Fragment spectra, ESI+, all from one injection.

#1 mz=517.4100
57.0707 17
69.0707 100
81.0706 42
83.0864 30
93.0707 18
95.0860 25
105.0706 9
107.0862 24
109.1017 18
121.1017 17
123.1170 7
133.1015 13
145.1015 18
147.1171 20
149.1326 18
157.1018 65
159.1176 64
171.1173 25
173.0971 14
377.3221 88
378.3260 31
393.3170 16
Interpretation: Best ion formula, uncertain: C32H54NO4+. The selected precursor is its M+1 isotope peak. (p = 0.50). RT 8.7 min.

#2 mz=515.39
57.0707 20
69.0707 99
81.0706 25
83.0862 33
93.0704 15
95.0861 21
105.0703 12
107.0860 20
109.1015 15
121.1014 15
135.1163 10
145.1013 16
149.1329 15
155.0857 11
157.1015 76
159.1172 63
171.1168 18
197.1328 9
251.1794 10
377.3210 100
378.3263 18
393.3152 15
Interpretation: Low-mass fragments fit 171.1168 C13H15+, 159.1172 C12H15+, 157.1015 C12H13+, 155.0857 C12H11+, 149.1329 C11H17+, 145.1013 C11H13+, 109.1015 C8H13+, 107.0860 C8H11+, 105.0703 C8H9+, 95.0861 C7H11+, 93.0704 C7H9+, 83.0862 C6H11+, 81.0706 C6H9+, 69.0707 C5H9+, 57.0707 C4H9+. RT 8.7 min.

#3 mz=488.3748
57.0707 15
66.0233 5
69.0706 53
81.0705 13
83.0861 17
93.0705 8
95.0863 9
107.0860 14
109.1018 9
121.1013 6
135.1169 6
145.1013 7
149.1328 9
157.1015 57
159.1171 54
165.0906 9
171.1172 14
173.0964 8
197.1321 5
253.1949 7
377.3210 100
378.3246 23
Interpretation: Low-mass fragments fit 171.1172 C13H15+, 159.1171 C12H15+, 157.1015 C12H13+, 149.1328 C11H17+, 145.1013 C11H13+, 109.1018 C8H13+, 107.0860 C8H11+, 95.0863 C7H11+, 93.0705 C7H9+, 83.0861 C6H11+, 81.0705 C6H9+, 69.0706 C5H9+, 57.0707 C4H9+. RT 8.7 min.

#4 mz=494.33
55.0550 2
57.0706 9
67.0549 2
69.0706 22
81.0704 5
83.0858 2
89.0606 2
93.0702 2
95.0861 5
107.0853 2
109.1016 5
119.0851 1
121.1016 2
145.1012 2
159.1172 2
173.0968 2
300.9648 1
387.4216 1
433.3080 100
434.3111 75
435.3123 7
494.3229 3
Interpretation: Low-mass fragments fit 95.0861 C7H11+, 69.0706 C5H9+, 57.0706 C4H9+. RT 8.7 min.

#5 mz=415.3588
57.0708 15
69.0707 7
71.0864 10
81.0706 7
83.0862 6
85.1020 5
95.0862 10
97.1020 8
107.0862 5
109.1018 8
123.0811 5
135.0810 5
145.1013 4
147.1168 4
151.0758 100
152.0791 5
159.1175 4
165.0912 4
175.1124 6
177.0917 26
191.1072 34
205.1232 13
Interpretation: Low-mass fragments fit 109.1018 C8H13+, 97.1020 C7H13+, 95.0862 C7H11+, 85.1020 C6H13+, 83.0862 C6H11+, 81.0706 C6H9+, 71.0864 C5H11+, 69.0707 C5H9+. RT 8.8 min.

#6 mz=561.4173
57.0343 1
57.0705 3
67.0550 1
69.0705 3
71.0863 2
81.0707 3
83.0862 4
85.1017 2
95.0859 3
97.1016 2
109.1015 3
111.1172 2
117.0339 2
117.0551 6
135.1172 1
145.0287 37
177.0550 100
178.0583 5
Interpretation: Low-mass fragments fit 117.0551 C5H9O3+. RT 8.7 min.

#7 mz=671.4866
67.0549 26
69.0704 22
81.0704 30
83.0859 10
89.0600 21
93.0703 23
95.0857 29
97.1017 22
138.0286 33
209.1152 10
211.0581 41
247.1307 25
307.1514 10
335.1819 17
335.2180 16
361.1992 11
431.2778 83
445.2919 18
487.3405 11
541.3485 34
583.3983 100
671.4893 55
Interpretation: Low-mass fragments fit 97.1017 C7H13+, 95.0857 C7H11+, 93.0703 C7H9+, 89.0600 C4H9O2+, 83.0859 C6H11+, 81.0704 C6H9+, 69.0704 C5H9+, 67.0549 C5H7+. Commonly read as 89.0600 (polyethylene glycol unit), though other structures fit. RT 8.7 min.

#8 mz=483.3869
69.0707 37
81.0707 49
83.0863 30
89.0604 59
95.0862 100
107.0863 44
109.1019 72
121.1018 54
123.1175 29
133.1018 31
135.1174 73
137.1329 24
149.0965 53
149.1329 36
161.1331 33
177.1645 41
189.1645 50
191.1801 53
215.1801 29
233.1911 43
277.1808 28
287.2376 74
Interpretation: Low-mass fragments fit 161.1331 C12H17+, 149.1329 C11H17+, 149.0965 C10H13O+, 137.1329 C10H17+, 109.1019 C8H13+, 107.0863 C8H11+, 95.0862 C7H11+, 89.0604 C4H9O2+, 83.0863 C6H11+, 81.0707 C6H9+, 69.0707 C5H9+. Commonly read as 89.0604 (polyethylene glycol unit), though other structures fit. RT 8.7 min.

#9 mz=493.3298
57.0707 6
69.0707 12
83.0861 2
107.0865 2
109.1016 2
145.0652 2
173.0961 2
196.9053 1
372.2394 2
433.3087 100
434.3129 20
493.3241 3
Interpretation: Low-mass fragments fit 69.0707 C5H9+, 57.0707 C4H9+. RT 8.7 min.

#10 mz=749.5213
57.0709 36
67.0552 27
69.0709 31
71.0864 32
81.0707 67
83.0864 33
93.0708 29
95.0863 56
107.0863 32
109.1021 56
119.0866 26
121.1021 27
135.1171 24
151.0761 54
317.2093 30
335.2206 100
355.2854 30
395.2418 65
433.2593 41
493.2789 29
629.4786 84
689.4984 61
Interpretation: Low-mass fragments fit 151.0761 C9H11O2+, 109.1021 C8H13+, 107.0863 C8H11+, 95.0863 C7H11+, 93.0708 C7H9+, 83.0864 C6H11+, 81.0707 C6H9+, 71.0864 C5H11+. RT 8.8 min.

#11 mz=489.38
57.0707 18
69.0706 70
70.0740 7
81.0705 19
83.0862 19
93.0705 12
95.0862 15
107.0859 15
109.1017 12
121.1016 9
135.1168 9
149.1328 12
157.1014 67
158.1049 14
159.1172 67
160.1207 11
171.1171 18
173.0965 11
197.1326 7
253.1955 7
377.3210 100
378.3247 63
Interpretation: Low-mass fragments fit 171.1171 C13H15+, 159.1172 C12H15+, 157.1014 C12H13+, 149.1328 C11H17+, 109.1017 C8H13+, 107.0859 C8H11+, 95.0862 C7H11+, 93.0705 C7H9+, 83.0862 C6H11+, 81.0705 C6H9+, 69.0706 C5H9+, 57.0707 C4H9+. RT 8.7 min.

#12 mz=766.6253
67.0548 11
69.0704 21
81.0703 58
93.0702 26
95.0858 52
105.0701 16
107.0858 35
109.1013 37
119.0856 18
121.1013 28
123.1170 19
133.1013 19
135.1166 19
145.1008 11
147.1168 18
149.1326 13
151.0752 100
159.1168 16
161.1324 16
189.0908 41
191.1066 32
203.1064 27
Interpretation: Low-mass fragments fit 161.1324 C12H17+, 159.1168 C12H15+, 149.1326 C11H17+, 147.1168 C11H15+, 145.1008 C11H13+, 119.0856 C9H11+, 109.1013 C8H13+, 107.0858 C8H11+, 105.0701 C8H9+, 95.0858 C7H11+, 93.0702 C7H9+, 81.0703 C6H9+, 69.0704 C5H9+, 67.0548 C5H7+. RT 8.8 min.

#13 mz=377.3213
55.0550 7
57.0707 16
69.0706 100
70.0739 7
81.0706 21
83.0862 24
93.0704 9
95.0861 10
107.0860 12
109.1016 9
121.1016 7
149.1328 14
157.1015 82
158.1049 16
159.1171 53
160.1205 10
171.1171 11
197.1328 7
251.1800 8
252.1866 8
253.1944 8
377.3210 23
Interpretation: Low-mass fragments fit 171.1171 C13H15+, 159.1171 C12H15+, 157.1015 C12H13+, 149.1328 C11H17+, 109.1016 C8H13+, 107.0860 C8H11+, 95.0861 C7H11+, 93.0704 C7H9+, 83.0862 C6H11+, 81.0706 C6H9+, 69.0706 C5H9+, 57.0707 C4H9+, 55.0550 C4H7+. RT 8.7 min.

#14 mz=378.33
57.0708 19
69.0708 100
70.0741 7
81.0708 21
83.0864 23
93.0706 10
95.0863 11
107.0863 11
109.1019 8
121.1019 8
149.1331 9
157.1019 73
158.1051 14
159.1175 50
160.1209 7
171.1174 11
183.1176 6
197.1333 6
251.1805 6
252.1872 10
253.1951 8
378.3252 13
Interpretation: Low-mass fragments fit 171.1174 C13H15+, 159.1175 C12H15+, 157.1019 C12H13+, 149.1331 C11H17+, 109.1019 C8H13+, 107.0863 C8H11+, 95.0863 C7H11+, 93.0706 C7H9+, 83.0864 C6H11+, 81.0708 C6H9+. RT 8.8 min.

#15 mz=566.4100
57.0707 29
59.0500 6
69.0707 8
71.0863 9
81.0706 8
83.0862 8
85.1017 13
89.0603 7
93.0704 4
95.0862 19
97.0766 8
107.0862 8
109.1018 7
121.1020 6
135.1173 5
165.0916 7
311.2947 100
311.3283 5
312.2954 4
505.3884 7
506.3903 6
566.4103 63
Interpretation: Low-mass fragments fit 109.1018 C8H13+, 107.0862 C8H11+, 97.0766 C5H9N2+, 95.0862 C7H11+, 89.0603 C4H9O2+, 85.1017 C6H13+, 83.0862 C6H11+, 81.0706 C6H9+, 71.0863 C5H11+, 69.0707 C5H9+, 59.0500 C3H7O+, 57.0707 C4H9+. RT 8.7 min.

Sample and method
Organism or sample type: Euphorbiaceae
Instrument: Q-Exactive Plus
Preparation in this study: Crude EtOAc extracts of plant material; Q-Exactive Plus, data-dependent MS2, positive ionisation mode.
Method: Q-Exactive Plus, ddMS2, positive mode
Material: plant crude extract
Extract: ethyl acetate
Setting: New Caledonia
Study: New Caledonian Euphorbiaceae part1
